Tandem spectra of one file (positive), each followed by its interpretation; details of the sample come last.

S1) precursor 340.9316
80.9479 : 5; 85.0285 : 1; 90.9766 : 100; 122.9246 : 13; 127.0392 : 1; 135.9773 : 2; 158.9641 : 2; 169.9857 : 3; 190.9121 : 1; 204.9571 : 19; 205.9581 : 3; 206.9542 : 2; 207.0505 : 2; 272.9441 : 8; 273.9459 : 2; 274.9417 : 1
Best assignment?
Reads as inorganic or metal-containing ion. Confidence 0.80. RT = 0.2 min

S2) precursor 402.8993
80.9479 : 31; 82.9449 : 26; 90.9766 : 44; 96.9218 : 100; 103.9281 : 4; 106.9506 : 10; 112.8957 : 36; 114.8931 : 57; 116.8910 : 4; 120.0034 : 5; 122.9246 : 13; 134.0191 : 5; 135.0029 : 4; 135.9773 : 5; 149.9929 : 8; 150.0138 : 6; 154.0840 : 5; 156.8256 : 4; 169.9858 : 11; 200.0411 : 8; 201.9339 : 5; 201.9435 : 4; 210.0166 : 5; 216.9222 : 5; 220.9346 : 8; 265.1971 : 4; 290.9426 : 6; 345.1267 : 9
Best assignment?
Reads as inorganic or metal-containing ion. Confidence 0.65. RT = 0.2 min

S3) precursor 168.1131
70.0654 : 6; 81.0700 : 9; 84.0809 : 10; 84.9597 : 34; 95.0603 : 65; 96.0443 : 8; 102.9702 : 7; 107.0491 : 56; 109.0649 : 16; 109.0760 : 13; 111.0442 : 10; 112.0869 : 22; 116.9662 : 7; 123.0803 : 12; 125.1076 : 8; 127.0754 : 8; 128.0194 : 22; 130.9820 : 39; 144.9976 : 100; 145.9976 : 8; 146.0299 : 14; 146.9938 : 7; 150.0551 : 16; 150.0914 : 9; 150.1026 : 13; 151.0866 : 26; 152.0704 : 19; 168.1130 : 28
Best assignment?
Likely formula C8H13N3O ([M+H]+, ion C8H14N3O+). RT = 0.4 min

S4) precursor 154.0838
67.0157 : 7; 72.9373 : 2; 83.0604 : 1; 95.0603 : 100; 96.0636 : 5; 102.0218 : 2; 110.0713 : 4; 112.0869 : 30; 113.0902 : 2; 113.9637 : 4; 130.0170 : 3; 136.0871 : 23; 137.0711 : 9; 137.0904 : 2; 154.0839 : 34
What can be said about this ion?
Tentative composition C6H13NNaO2+. This ion alone may not settle the call. Much of the strong signal is not assigned to this ion. RT = 0.3 min

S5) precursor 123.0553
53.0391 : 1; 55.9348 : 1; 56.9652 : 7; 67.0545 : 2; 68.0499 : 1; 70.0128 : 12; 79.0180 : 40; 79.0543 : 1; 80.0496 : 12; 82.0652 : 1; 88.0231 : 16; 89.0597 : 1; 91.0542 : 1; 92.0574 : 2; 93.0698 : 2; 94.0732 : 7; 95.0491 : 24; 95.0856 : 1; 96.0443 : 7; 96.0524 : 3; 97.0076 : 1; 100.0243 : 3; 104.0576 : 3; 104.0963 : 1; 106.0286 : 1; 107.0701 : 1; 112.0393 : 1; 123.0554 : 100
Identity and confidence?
Likely Nicotinamide, NC(=O)c1cccnc1 (C6H6N2O, [M+H]+). RT = 0.4 min

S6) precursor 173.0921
60.0560 : 16; 70.0653 : 20 = C4H8N+; 72.0810 : 8 = C4H10N+; 81.0448 : 9 = C4H5N2+ (C3H8O3 lost); 84.0808 : 16 = C5H10N+ (C2H3NO3 lost); 90.9032 : 8; 95.0603 : 48 = C5H7N2+ (C2H6O3 lost); 102.0913 : 6 = C5H12NO+ (C2HNO2 lost); 105.9348 : 7; 109.0761 : 19 = C6H9N2+ (CH2O2 + H2O lost); 112.0757 : 5 = C6H10NO+ (CH3NO2 lost); 115.0867 : 6 = C5H11N2O+ (C2H2O2 lost); 116.0706 : 17 = C5H10NO2+ (C2H3NO lost); 125.0710 : 8 = C6H9N2O+ (CH4O2 lost); 128.0707 : 15 = C6H10NO2+ (CH3NO lost); 128.1071 : 8; 128.9509 : 18; 131.9299 : 13; 137.0711 : 38 = C7H9N2O+ (2 H2O lost); 140.1072 : 9; 142.0864 : 11; 146.9614 : 11; 149.9403 : 23; 151.9369 : 7; 155.0815 : 38 = C7H11N2O2+ (H2O lost); 156.1019 : 7; 157.1335 : 10; 173.0921 : 100 = precursor
What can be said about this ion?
Likely formula C7H12N2O3 ([M+H]+, ion C7H13N2O3+). A better scan would help confirm this. Confidence 0.78. RT = 0.3 min

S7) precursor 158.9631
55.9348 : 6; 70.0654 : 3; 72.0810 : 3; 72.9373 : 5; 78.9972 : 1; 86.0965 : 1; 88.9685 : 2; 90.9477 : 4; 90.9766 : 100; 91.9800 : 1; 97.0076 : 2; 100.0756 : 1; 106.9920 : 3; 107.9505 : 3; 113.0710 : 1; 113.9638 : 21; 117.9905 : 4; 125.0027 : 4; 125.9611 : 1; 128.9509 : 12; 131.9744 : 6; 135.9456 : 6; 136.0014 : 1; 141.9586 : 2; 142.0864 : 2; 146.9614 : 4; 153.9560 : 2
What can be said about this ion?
Reads as inorganic or metal-containing ion. Confidence 0.80. RT = 0.2 min

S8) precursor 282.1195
84.0809 : 7 = C5H10N+; 86.0964 : 36 = C5H12N+; 87.0998 : 7; 89.0598 : 7 = C4H9O2+; 90.9478 : 9; 91.8885 : 6; 95.0492 : 7 = C6H7O+; 117.0547 : 6 = C5H9O3+; 119.0493 : 9 = C8H7O+; 121.0650 : 7 = C8H9O+; 136.0759 : 87 = C8H10NO+; 137.0792 : 9; 141.1022 : 5 = C7H13N2O+; 150.0775 : 100 = C6H8N5+; 151.0812 : 6; 152.0567 : 90 = C5H6N5O+; 192.0110 : 12; 196.1449 : 23; 197.1479 : 6; 208.0054 : 27; 210.1600 : 9; 236.0013 : 8; 236.9845 : 7; 246.0793 : 12; 254.0107 : 23; 264.9794 : 7; 275.0812 : 6; 282.1199 : 7 = precursor
What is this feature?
Tentative composition C11H16N5O4+. Confidence 0.84. RT = 0.3 min

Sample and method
Sample origin: Homo sapiens
Mass spectrometer: Q Exactive
Preparation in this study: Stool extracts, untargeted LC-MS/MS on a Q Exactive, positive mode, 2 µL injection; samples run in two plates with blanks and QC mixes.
Material: stool
Method: positive mode, Q Exactive
Clinical group: schizophrenia
Dataset: Schizophrenia and aging study
